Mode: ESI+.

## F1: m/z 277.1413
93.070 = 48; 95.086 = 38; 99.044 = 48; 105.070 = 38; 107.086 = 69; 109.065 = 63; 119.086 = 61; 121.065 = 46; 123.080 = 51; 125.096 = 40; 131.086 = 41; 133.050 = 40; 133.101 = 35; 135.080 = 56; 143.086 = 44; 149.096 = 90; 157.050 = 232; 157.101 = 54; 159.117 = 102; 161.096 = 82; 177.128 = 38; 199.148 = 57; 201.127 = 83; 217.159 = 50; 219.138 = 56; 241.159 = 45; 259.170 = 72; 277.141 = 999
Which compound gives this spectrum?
Ion C14H22NaO4+, likely [M+Na]+ of C14H22O4; structure open. tR 426 s.
Peaks:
- m/z 277.141 C14H22NaO4+ (precursor)
- m/z 219.138 C14H19O2+ loss of H3NaO2
- m/z 201.127 C14H17O+ loss of H5NaO3
- m/z 177.128 C12H17O+ loss of C2H5NaO3
- m/z 161.096 C11H13O+ loss of C3H9NaO3
- m/z 159.117 C12H15+ loss of C2H7NaO4
- m/z 157.101 C12H13+ loss of C2H9NaO4
- m/z 157.050 C7H9O4+ loss of C7H13Na
- m/z 143.086 C11H11+ loss of C3H11NaO4
- m/z 135.080 C9H11O+ loss of C5H11NaO3
- m/z 133.050 C5H9O4+ loss of C9H13Na
- m/z 131.086 C10H11+ loss of C4H11NaO4
- m/z 125.096 C8H13O+ loss of C6H9NaO3
- m/z 121.065 C8H9O+ loss of C6H13NaO3
- m/z 119.086 C9H11+ loss of C5H11NaO4
- m/z 109.065 C7H9O+ loss of C7H13NaO3
- m/z 107.086 C8H11+ loss of C6H11NaO4
- m/z 105.070 C8H9+ loss of C6H13NaO4
- m/z 99.044 C5H7O2+ loss of C9H15NaO2
- m/z 95.086 C7H11+ loss of C7H11NaO4
- m/z 93.070 C7H9+ loss of C7H13NaO4

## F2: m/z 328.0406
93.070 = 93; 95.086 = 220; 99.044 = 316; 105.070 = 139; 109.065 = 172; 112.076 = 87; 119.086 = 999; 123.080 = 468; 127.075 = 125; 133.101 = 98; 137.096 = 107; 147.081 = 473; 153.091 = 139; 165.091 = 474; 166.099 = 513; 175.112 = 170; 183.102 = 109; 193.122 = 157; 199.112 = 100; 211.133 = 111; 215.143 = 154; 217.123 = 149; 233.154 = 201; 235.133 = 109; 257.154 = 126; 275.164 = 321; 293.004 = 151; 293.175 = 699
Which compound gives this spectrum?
Losses from the precursor: H2O + NH3 to 293.004. Fragments with one fitting formula: 127.075 C7H11O2+, 119.086 C9H11+, 112.076 C6H10NO+, 109.065 C7H9O+, 105.070 C8H9+, 99.044 C5H7O2+, 95.086 C7H11+, 93.070 C7H9+. tR 423 s.

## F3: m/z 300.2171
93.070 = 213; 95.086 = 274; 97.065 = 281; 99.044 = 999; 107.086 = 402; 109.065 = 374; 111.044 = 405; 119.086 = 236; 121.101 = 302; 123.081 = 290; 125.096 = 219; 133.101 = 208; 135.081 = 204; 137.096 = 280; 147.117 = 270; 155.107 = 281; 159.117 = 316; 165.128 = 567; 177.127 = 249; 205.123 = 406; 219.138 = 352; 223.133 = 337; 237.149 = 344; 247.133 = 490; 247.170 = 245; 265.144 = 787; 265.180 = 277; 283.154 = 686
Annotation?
Ion formula probably C16H30NO4+. This scan alone may not settle the call. tR 426 s.
Peaks:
- m/z 265.180 C16H25O3+ loss of H2O + NH3
- m/z 247.170 C16H23O2+ loss of 2 H2O + NH3
- m/z 237.149 C14H21O3+ loss of C2H9NO
- m/z 223.133 C13H19O3+ loss of C3H11NO
- m/z 219.138 C14H19O2+ loss of C2H11NO2
- m/z 205.123 C13H17O2+ loss of C3H13NO2
- m/z 165.128 C11H17O+ loss of C5H13NO3
- m/z 159.117 C12H15+ loss of C4H15NO4
- m/z 155.107 C9H15O2+ loss of C7H15NO2
- m/z 147.117 C11H15+ loss of C5H15NO4
- m/z 137.096 C9H13O+ loss of C7H17NO3
- m/z 135.081 C9H11O+ loss of C7H19NO3
- m/z 125.096 C8H13O+ loss of C8H17NO3
- m/z 119.086 C9H11+ loss of C7H19NO4
- m/z 111.044 C6H7O2+ loss of C10H23NO2
- m/z 109.065 C7H9O+ loss of C9H21NO3
- m/z 107.086 C8H11+ loss of C8H19NO4
- m/z 99.044 C5H7O2+
- m/z 97.065 C6H9O+
- m/z 95.086 C7H11+
- m/z 93.070 C7H9+

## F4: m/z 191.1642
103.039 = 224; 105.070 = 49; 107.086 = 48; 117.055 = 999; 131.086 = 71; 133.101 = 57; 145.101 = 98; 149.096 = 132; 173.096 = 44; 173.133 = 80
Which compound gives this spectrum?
Ion formula probably C10H23O3+. This scan alone may not settle the call. Some main peaks are unassigned, so the spectrum may be mixed. tR 424 s.

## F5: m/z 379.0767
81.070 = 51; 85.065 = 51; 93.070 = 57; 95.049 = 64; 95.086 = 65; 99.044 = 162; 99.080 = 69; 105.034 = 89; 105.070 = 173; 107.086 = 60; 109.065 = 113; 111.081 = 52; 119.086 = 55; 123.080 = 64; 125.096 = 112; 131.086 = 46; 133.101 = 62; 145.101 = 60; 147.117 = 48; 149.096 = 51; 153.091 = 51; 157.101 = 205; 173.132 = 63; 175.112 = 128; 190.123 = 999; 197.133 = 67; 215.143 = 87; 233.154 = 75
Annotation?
Fragments with one fitting formula: 173.132 C13H17+, 157.101 C12H13+, 153.091 C9H13O2+, 145.101 C11H13+, 125.096 C8H13O+, 119.086 C9H11+, 111.081 C7H11O+, 109.065 C7H9O+, 107.086 C8H11+, 105.070 C8H9+, 99.080 C6H11O+, 99.044 C5H7O2+, 95.086 C7H11+, 95.049 C6H7O+, 93.070 C7H9+, 85.065 C5H9O+, 81.070 C6H9+. Tentative formulas, best first: C16H20BrN4O2+ (96% of fragment height). tR 435 s.

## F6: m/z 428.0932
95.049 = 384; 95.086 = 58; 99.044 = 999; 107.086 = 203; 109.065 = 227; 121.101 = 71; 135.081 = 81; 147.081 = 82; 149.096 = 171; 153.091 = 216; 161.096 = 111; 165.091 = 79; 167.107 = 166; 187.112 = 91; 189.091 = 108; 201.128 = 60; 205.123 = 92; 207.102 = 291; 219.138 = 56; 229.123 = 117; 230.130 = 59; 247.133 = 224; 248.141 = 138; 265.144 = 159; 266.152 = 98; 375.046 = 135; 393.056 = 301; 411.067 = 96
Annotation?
Losses from the precursor: H2O + NH3 to 393.056. Fragments with one fitting formula: 167.107 C10H15O2+, 165.091 C10H13O2+, 153.091 C9H13O2+, 135.081 C9H11O+, 109.065 C7H9O+, 107.086 C8H11+, 99.044 C5H7O2+, 95.086 C7H11+, 95.049 C6H7O+. Tentative formulas, best first: C19H23ClNO6S+ (100% of fragment height). tR 414 s.

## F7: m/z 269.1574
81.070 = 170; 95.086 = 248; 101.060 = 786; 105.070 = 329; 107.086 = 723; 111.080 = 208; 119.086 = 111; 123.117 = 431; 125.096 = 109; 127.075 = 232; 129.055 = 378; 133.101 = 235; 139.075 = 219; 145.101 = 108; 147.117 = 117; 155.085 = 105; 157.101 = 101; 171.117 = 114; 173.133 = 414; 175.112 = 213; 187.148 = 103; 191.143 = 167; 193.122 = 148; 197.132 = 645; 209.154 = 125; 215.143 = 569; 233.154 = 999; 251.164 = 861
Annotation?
Ion formula probably C15H25O2S+. This scan alone may not settle the call. tR 428 s.
Peaks:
- m/z 233.154 C15H21O2+ loss of H4S
- m/z 215.143 C15H19O+ loss of H6OS
- m/z 209.154 C13H21O2+ loss of C2H4S
- m/z 197.132 C15H17+ loss of H8O2S
- m/z 193.122 C12H17O2+ loss of C3H8S
- m/z 191.143 C13H19O+ loss of C2H6OS
- m/z 187.148 C14H19+ loss of CH6O2S
- m/z 175.112 C12H15O+ loss of C3H10OS
- m/z 173.133 C13H17+ loss of C2H8O2S
- m/z 171.117 C13H15+ loss of C2H10O2S
- m/z 157.101 C12H13+ loss of C3H12O2S
- m/z 155.085 C12H11+ loss of C3H14O2S
- m/z 147.117 C11H15+ loss of C4H10O2S
- m/z 145.101 C11H13+ loss of C4H12O2S
- m/z 139.075 C8H11O2+ loss of C7H14S
- m/z 127.075 C7H11O2+ loss of C8H14S
- m/z 125.096 C8H13O+ loss of C7H12OS
- m/z 123.117 C9H15+ loss of C6H10O2S
- m/z 119.086 C9H11+ loss of C6H14O2S
- m/z 111.080 C7H11O+ loss of C8H14OS
- m/z 107.086 C8H11+ loss of C7H14O2S
- m/z 105.070 C8H9+ loss of C7H16O2S
- m/z 101.060 C5H9O2+ loss of C10H16S
- m/z 95.086 C7H11+ loss of C8H14O2S
- m/z 81.070 C6H9+ loss of C9H16O2S

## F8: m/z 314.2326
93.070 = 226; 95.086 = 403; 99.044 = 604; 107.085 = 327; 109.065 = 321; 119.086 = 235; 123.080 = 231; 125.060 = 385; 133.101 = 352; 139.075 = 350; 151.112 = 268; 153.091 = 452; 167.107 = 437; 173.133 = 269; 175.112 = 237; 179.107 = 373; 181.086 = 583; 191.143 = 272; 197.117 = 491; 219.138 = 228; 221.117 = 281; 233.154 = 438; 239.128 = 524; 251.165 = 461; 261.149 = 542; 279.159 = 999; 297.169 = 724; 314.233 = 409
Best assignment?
Ion formula probably C17H32NO4+. This scan alone may not settle the call. tR 435 s.
Peaks:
- m/z 314.233 C17H32NO4+ (precursor)
- m/z 251.165 C15H23O3+ loss of C2H9NO
- m/z 233.154 C15H21O2+ loss of C2H11NO2
- m/z 219.138 C14H19O2+ loss of C3H13NO2
- m/z 197.117 C11H17O3+ loss of C6H15NO
- m/z 167.107 C10H15O2+ loss of C7H17NO2
- m/z 153.091 C9H13O2+ loss of C8H19NO2
- m/z 151.112 C10H15O+ loss of C7H17NO3
- m/z 139.075 C8H11O2+ loss of C9H21NO2
- m/z 125.060 C7H9O2+ loss of C10H23NO2
- m/z 119.086 C9H11+ loss of C8H21NO4
- m/z 109.065 C7H9O+
- m/z 107.085 C8H11+
- m/z 99.044 C5H7O2+
- m/z 95.086 C7H11+
- m/z 93.070 C7H9+

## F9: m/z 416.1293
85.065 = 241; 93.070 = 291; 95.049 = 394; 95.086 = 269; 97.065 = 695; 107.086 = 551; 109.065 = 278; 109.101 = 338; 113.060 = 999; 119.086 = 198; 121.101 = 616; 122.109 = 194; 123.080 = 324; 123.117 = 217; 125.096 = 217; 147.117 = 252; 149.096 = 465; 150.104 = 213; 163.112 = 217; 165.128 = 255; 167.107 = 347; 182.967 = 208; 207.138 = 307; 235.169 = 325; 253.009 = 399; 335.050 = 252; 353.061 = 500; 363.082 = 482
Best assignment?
Fragments with one fitting formula: 167.107 C10H15O2+, 165.128 C11H17O+, 163.112 C11H15O+, 147.117 C11H15+, 125.096 C8H13O+, 123.117 C9H15+, 119.086 C9H11+, 113.060 C6H9O2+, 109.101 C8H13+, 109.065 C7H9O+, 107.086 C8H11+, 97.065 C6H9O+, 95.086 C7H11+, 95.049 C6H7O+, 93.070 C7H9+, 85.065 C5H9O+. Tentative formulas, best first: C16H22N3O10+ (95% of fragment height); C12H28NNaO11P+ (100% of fragment height). tR 400 s.

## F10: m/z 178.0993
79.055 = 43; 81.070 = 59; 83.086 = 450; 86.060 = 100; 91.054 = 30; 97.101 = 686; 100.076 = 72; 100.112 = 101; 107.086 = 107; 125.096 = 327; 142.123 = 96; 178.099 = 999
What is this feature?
[M+H]+ of C8H16ClNO; best candidate, uncertain: 8-chlorooctanamide, NC(=O)CCCCCCCCl. tR 404 s.
Structure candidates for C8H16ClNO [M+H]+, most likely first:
- 64% 8-chlorooctanamide, NC(=O)CCCCCCCCl
- 36% not listed
Peaks:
- m/z 178.099 C8H17ClNO+ (precursor)
- m/z 142.123 C8H16NO+ loss of HCl
- m/z 100.112 C6H14N+ loss of C2H3ClO
- m/z 100.076 C5H10NO+ loss of C3H7Cl
- m/z 97.101 C7H13+ loss of CH4ClNO
- m/z 86.060 C4H8NO+ loss of C4H9Cl
- m/z 83.086 C6H11+ loss of C2H6ClNO
- m/z 81.070 C6H9+ loss of C2H8ClNO
- m/z 79.055 C6H7+ loss of C2H10ClNO

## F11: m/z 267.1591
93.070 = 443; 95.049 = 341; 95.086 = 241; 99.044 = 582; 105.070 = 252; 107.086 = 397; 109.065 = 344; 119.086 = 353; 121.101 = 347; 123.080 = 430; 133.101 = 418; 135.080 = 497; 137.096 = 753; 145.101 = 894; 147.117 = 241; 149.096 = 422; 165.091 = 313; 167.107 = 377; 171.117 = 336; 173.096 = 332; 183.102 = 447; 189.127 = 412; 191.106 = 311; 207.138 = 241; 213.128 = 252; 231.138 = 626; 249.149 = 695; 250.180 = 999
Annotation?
Composition C15H23O4+; not identified further. tR 403 s.
Peaks:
- m/z 249.149 C15H21O3+ loss of H2O
- m/z 231.138 C15H19O2+ loss of 2 H2O
- m/z 213.128 C15H17O+ loss of 3 H2O
- m/z 207.138 C13H19O2+ loss of C2H4O2
- m/z 191.106 C12H15O2+ loss of C3H8O2
- m/z 189.127 C13H17O+ loss of C2H6O3
- m/z 183.102 C10H15O3+ loss of C5H8O
- m/z 173.096 C12H13O+ loss of C3H10O3
- m/z 171.117 C13H15+ loss of C2H8O4
- m/z 167.107 C10H15O2+ loss of C5H8O2
- m/z 165.091 C10H13O2+ loss of C5H10O2
- m/z 147.117 C11H15+ loss of C4H8O4
- m/z 145.101 C11H13+ loss of C4H10O4
- m/z 137.096 C9H13O+ loss of C6H10O3
- m/z 135.080 C9H11O+ loss of C6H12O3
- m/z 119.086 C9H11+ loss of C6H12O4
- m/z 109.065 C7H9O+ loss of C8H14O3
- m/z 107.086 C8H11+ loss of C7H12O4
- m/z 105.070 C8H9+ loss of C7H14O4
- m/z 99.044 C5H7O2+ loss of C10H16O2
- m/z 95.086 C7H11+ loss of C8H12O4
- m/z 95.049 C6H7O+ loss of C9H16O3
- m/z 93.070 C7H9+ loss of C8H14O4

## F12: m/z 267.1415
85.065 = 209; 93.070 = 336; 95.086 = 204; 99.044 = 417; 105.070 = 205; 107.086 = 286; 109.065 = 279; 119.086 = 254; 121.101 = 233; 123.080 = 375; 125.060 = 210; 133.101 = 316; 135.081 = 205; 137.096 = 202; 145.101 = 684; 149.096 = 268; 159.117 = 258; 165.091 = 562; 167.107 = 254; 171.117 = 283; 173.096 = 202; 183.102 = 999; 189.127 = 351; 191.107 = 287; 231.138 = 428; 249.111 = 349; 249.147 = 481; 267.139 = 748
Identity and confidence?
Fragments with one fitting formula: 167.107 C10H15O2+, 165.091 C10H13O2+, 159.117 C12H15+, 145.101 C11H13+, 137.096 C9H13O+, 135.081 C9H11O+, 125.060 C7H9O2+, 119.086 C9H11+, 109.065 C7H9O+, 107.086 C8H11+, 105.070 C8H9+, 99.044 C5H7O2+, 95.086 C7H11+, 93.070 C7H9+, 85.065 C5H9O+. tR 396 s.

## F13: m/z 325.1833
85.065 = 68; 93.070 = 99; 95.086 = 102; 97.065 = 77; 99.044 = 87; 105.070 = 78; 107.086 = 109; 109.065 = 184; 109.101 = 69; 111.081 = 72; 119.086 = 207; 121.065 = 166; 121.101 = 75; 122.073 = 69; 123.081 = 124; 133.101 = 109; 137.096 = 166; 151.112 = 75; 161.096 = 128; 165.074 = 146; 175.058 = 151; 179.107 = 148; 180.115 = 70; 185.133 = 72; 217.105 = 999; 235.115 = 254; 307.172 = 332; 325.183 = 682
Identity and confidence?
Ion formula probably C18H29O3S+. This spectrum alone may not be enough to confirm it. tR 426 s.
Peaks:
- m/z 325.183 C18H29O3S+ (precursor)
- m/z 307.172 C18H27O2S+ loss of H2O
- m/z 235.115 C14H19OS+ loss of C4H10O2
- m/z 185.133 C14H17+ loss of C4H12O3S
- m/z 179.107 C11H15O2+ loss of C7H14OS
- m/z 175.058 C11H11S+ loss of C7H18O3
- m/z 165.074 C10H13S+ loss of C8H16O3
- m/z 161.096 C11H13O+ loss of C7H16O2S
- m/z 151.112 C10H15O+ loss of C8H14O2S
- m/z 137.096 C9H13O+ loss of C9H16O2S
- m/z 121.065 C8H9O+
- m/z 119.086 C9H11+
- m/z 111.081 C7H11O+
- m/z 109.101 C8H13+
- m/z 109.065 C7H9O+
- m/z 107.086 C8H11+
- m/z 105.070 C8H9+
- m/z 99.044 C5H7O2+
- m/z 97.065 C6H9O+
- m/z 95.086 C7H11+
- m/z 93.070 C7H9+
- m/z 85.065 C5H9O+

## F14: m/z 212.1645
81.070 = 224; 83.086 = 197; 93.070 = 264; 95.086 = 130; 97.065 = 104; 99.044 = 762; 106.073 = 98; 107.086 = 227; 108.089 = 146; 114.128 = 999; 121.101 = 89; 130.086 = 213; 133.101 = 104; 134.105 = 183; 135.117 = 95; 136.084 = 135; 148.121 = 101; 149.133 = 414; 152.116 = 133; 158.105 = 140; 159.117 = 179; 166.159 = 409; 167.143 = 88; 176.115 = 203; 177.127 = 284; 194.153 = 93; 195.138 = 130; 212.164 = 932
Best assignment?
Composition C12H22NO2+; not identified further. This scan alone may not settle the call. tR 405 s.
Peaks:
- m/z 212.164 C12H22NO2+ (precursor)
- m/z 195.138 C12H19O2+ loss of NH3
- m/z 194.153 C12H20NO+ loss of H2O
- m/z 177.127 C12H17O+ loss of H2O + NH3
- m/z 167.143 C11H19O+ loss of CH3NO
- m/z 166.159 C11H20N+ loss of CH2O2
- m/z 159.117 C12H15+ loss of 2 H2O + NH3
- m/z 149.133 C11H17+ loss of CH5NO2
- m/z 135.117 C10H15+ loss of C2H7NO2
- m/z 130.086 C6H12NO2+ loss of C6H10
- m/z 114.128 C7H16N+ loss of C5H6O2
- m/z 107.086 C8H11+ loss of C4H11NO2
- m/z 99.044 C5H7O2+ loss of C7H15N
- m/z 97.065 C6H9O+ loss of C6H13NO
- m/z 95.086 C7H11+ loss of C5H11NO2
- m/z 93.070 C7H9+ loss of C5H13NO2
- m/z 83.086 C6H11+ loss of C6H11NO2
- m/z 81.070 C6H9+ loss of C6H13NO2

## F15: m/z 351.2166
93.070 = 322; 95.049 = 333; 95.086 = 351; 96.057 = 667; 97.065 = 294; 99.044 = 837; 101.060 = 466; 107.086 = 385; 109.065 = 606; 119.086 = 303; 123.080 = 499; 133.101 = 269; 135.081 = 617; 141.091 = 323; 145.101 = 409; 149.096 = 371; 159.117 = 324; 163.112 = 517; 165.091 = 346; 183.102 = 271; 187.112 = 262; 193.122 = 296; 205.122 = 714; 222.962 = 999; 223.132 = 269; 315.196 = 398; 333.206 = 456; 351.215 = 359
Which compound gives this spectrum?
Composition C20H31O5+; not identified further. tR 432 s.
Peaks:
- m/z 351.215 C20H31O5+ (precursor)
- m/z 333.206 C20H29O4+ loss of H2O
- m/z 315.196 C20H27O3+ loss of 2 H2O
- m/z 223.132 C13H19O3+ loss of C7H12O2
- m/z 205.122 C13H17O2+ loss of C7H14O3
- m/z 193.122 C12H17O2+ loss of C8H14O3
- m/z 187.112 C13H15O+ loss of C7H16O4
- m/z 183.102 C10H15O3+ loss of C10H16O2
- m/z 165.091 C10H13O2+ loss of C10H18O3
- m/z 163.112 C11H15O+ loss of C9H16O4
- m/z 159.117 C12H15+ loss of C8H16O5
- m/z 145.101 C11H13+
- m/z 141.091 C8H13O2+
- m/z 135.081 C9H11O+
- m/z 119.086 C9H11+
- m/z 109.065 C7H9O+
- m/z 107.086 C8H11+
- m/z 101.060 C5H9O2+
- m/z 99.044 C5H7O2+
- m/z 97.065 C6H9O+
- m/z 95.086 C7H11+
- m/z 95.049 C6H7O+
- m/z 93.070 C7H9+

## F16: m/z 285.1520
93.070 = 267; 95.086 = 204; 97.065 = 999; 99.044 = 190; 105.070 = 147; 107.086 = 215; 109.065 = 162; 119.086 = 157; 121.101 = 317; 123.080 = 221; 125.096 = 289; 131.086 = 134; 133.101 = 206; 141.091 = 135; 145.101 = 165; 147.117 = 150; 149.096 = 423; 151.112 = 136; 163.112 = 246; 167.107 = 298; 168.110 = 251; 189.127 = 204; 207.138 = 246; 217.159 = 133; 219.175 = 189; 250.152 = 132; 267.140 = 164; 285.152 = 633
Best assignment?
Ion C15H25O3S+, likely [M+H]+ of C15H24O3S; structure open. This scan alone may not settle the call. tR 401 s.
Peaks:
- m/z 285.152 C15H25O3S+ (precursor)
- m/z 219.175 C15H23O+ loss of H2O2S
- m/z 217.159 C15H21O+ loss of H4O2S
- m/z 207.138 C13H19O2+ loss of C2H6OS
- m/z 189.127 C13H17O+ loss of C2H8O2S
- m/z 167.107 C10H15O2+ loss of C5H10OS
- m/z 163.112 C11H15O+ loss of C4H10O2S
- m/z 151.112 C10H15O+ loss of C5H10O2S
- m/z 147.117 C11H15+ loss of C4H10O3S
- m/z 145.101 C11H13+ loss of C4H12O3S
- m/z 141.091 C8H13O2+ loss of C7H12OS
- m/z 131.086 C10H11+ loss of C5H14O3S
- m/z 125.096 C8H13O+ loss of C7H12O2S
- m/z 119.086 C9H11+ loss of C6H14O3S
- m/z 109.065 C7H9O+ loss of C8H16O2S
- m/z 107.086 C8H11+ loss of C7H14O3S
- m/z 105.070 C8H9+ loss of C7H16O3S
- m/z 99.044 C5H7O2+ loss of C10H18OS
- m/z 97.065 C6H9O+ loss of C9H16O2S
- m/z 95.086 C7H11+ loss of C8H14O3S
- m/z 93.070 C7H9+ loss of C8H16O3S

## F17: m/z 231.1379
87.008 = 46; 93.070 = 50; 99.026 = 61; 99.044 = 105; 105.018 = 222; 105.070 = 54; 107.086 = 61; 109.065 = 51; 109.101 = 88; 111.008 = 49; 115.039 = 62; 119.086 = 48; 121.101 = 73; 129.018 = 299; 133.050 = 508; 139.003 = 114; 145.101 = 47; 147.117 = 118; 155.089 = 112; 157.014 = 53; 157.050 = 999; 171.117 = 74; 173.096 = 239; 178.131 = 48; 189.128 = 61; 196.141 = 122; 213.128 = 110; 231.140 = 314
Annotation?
Composition C15H19O2+; not identified further. Some main peaks are unassigned, so the spectrum may be mixed. tR 418 s.

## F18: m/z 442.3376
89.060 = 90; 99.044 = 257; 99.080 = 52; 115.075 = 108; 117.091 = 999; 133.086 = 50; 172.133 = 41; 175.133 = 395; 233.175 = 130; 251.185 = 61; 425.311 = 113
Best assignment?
Likely PPG (7), CC(O)COC(C)COC(C)COC(C)COC(C)COC(C)COC(C)CO or a close isomer (C21H44O8, [M+NH4]+). Likely class: Organooxygen compounds. tR 430 s.
Structure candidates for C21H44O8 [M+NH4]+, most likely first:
- 44% PPG (7), CC(O)COC(C)COC(C)COC(C)COC(C)COC(C)COC(C)CO
- 10% OCCCOCCCOCCCOCCCOCCCOCCCOCCCO
- 7% CC(O)COCC(C)OCC(C)OCC(C)OCC(C)OCC(C)OCC(C)O
- 39% not listed
Peaks:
- m/z 425.311 C21H45O8+ loss of NH3
- m/z 251.185 C12H27O5+ loss of C9H21NO3
- m/z 233.175 C12H25O4+
- m/z 175.133 C9H19O3+
- m/z 172.133 C9H18NO2+
- m/z 117.091 C6H13O2+
- m/z 115.075 C6H11O2+
- m/z 99.080 C6H11O+
- m/z 99.044 C5H7O2+
- m/z 89.060 C4H9O2+

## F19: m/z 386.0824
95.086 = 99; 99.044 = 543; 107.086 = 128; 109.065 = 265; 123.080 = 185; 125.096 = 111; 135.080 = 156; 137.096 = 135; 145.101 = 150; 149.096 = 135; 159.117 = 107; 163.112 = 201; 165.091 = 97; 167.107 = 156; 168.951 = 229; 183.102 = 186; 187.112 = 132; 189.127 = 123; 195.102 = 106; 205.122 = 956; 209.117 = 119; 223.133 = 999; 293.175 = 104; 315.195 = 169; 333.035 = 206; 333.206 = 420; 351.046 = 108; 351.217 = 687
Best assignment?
Losses from the precursor: H2O + NH3 to 351.046. Fragments with one fitting formula: 167.107 C10H15O2+, 163.112 C11H15O+, 159.117 C12H15+, 145.101 C11H13+, 137.096 C9H13O+, 135.080 C9H11O+, 125.096 C8H13O+, 109.065 C7H9O+, 107.086 C8H11+, 99.044 C5H7O2+, 95.086 C7H11+. tR 440 s.

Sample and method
Source given for the study: environmental samples
Mass spectrometer: Q Exactive
Study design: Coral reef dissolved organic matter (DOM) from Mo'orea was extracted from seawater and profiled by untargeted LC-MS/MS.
Setting: coral reef, Mo'orea
Material: seawater DOM (PPL extract)
Method: Q Exactive LC-MS/MS, PPL extract
Project: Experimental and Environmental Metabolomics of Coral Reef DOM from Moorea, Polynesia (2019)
